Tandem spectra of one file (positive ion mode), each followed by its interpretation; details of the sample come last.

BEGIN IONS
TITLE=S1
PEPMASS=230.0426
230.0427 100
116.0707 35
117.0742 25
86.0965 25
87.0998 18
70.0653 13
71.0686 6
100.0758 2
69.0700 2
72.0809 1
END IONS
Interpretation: Ion formula C10H9NNaO4+; adduct and structure open. Another ion of the same compound would help confirm this. Retention 2.1 min.

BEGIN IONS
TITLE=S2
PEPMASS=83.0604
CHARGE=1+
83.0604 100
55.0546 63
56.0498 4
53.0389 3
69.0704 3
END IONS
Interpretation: Ion C4H7N2+, likely [M+H]+ of C4H6N2; structure open. Retention 2.8 min.

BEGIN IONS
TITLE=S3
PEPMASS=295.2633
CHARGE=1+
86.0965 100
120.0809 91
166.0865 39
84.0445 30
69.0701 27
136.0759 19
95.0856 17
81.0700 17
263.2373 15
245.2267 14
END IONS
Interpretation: Neutral losses: CH4O to 263.2373. By mass alone: 95.0856 C7H11+, 86.0965 C5H12N+, 84.0445 C4H6NO+, 81.0700 C6H9+, 69.0701 C5H9+. Retention 2.0 min.

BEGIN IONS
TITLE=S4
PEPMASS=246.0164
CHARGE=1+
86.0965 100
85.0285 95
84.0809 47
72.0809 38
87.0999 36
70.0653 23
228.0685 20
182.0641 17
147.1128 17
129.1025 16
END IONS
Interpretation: Best ion formula, uncertain: C10H9KNO4+. Another ion of the same compound would help confirm this. Some main peaks are unassigned, so the spectrum may be mixed. Retention 2.0 min.

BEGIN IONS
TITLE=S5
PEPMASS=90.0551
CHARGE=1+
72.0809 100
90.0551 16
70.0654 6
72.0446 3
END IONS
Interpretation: Ion formula C3H8NO2+; adduct and structure open. Some main peaks are unassigned, so the spectrum may be mixed. Retention 2.7 min.

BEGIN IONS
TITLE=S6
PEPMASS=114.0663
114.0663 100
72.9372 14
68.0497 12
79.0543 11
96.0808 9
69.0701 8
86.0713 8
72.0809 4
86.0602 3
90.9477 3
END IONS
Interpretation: Ion formula C4H8N3O+; adduct and structure open. Retention 2.1 min.

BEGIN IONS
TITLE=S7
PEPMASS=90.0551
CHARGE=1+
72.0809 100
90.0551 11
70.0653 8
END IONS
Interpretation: Ion formula C3H8NO2+; adduct and structure open. Some main peaks are unassigned, so the spectrum may be mixed. Retention 2.6 min.

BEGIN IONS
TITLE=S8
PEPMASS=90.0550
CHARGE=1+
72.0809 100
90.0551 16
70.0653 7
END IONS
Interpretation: Ion formula C3H8NO2+; adduct and structure open. May be an in-source fragment. Some main peaks are unassigned, so the spectrum may be mixed. Retention 2.9 min.

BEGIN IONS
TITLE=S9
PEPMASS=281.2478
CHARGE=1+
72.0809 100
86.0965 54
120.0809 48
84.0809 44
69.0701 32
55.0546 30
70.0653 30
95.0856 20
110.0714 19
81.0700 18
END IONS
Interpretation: By mass alone: 95.0856 C7H11+, 81.0700 C6H9+, 72.0809 C4H10N+, 70.0653 C4H8N+, 69.0701 C5H9+, 55.0546 C4H7+. Retention 2.1 min.

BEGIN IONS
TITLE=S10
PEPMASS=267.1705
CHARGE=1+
137.0598 100 C8H9O2+
72.0809 75 C4H10N+
267.1705 73 C14H23N2O3+ (precursor)
250.1440 56 C14H20NO3+
179.0704 17 C10H11O3+
END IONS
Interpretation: [M+H]+ of C14H22N2O3, probably COc1cc(CCC(=O)NCCCCN)ccc1O. Class: Phenols. Estimated probability 0.77. Retention 2.1 min.
Candidates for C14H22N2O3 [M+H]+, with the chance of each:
COc1cc(CCC(=O)NCCCCN)ccc1O: 0.77
not listed: 0.23

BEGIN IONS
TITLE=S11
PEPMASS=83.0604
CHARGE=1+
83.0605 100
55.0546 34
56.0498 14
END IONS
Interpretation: Ion C4H7N2+, likely [M+H]+ of C4H6N2; structure open. Retention 2.9 min.

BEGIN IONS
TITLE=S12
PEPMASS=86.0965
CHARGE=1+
86.0965 100 C5H12N+ (precursor)
69.0701 23 C5H9+
69.0337 8
58.0655 6 C3H8N+
57.0577 5
53.0026 2
56.0498 2 C3H6N+
68.0497 2
END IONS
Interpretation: Ion C5H12N+, likely [M+H]+ of C5H11N; structure open. Estimated probability 0.80. Retention 2.6 min.
Candidates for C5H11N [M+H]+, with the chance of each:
pentan-2-imine, CCCC(C)=N: 0.11
Piperidine, C1CCNCC1: 0.10
not listed: 0.79

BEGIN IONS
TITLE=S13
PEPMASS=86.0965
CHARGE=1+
86.0965 100 C5H12N+ (precursor)
69.0701 19 C5H9+
69.0337 6
58.0655 4 C3H8N+
57.0577 3
53.0027 2
56.0498 2 C3H6N+
68.0496 1
END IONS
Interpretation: Ion C5H12N+, likely [M+H]+ of C5H11N; structure open. Estimated probability 0.80. Retention 3.2 min.
Candidates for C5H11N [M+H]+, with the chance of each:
pentan-2-imine, CCCC(C)=N: 0.11
Piperidine, C1CCNCC1: 0.10
not listed: 0.79

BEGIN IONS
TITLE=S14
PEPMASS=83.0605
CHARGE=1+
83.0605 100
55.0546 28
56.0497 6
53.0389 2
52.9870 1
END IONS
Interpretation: Ion C4H7N2+, likely [M+H]+ of C4H6N2; structure open. Retention 2.4 min.

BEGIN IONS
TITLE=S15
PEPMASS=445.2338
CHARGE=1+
137.0596 100 C8H9O2+
72.0808 75 C4H10N+
250.1437 47 C14H20NO3+
267.1702 36 C14H23N2O3+
445.2333 25 C24H33N2O6+ (precursor)
179.0702 15 C10H11O3+
249.1597 3
END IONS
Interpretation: Tentatively JBIR-94, COc1cc(CCC(=O)NCCCCNC(=O)CCc2ccc(O)c(OC)c2)ccc1O (C24H32N2O6, [M+H]+). Class: Phenols. Estimated probability 0.69. Retention 2.5 min.
Candidates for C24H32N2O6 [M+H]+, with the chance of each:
JBIR-94, COc1cc(CCC(=O)NCCCCNC(=O)CCc2ccc(O)c(OC)c2)ccc1O: 0.69
not listed: 0.31

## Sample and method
Sample origin: Mus musculus
Instrument: Q Exactive
Sample metadata: time: 12 days post infection; treatment: uninfected control; method: reverse phase C8, positive ESI, Q Exactive Plus, ddMS2; material: colon contents
Title: Mice GIMap Large-Intestine Positive
